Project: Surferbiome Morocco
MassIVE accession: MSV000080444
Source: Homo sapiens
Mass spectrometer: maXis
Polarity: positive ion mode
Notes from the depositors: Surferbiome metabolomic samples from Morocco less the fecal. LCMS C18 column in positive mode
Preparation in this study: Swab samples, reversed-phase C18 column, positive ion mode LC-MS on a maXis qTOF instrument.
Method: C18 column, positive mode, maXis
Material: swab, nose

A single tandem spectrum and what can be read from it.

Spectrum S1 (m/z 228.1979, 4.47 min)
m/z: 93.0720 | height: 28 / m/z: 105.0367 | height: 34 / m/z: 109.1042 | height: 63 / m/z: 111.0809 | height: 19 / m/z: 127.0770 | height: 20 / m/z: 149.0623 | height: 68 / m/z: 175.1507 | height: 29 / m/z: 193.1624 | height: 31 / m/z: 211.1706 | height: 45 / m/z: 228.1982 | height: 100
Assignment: Best ion formula, uncertain: C13H26NO2+. Some main peaks are unassigned, so the spectrum may be mixed.
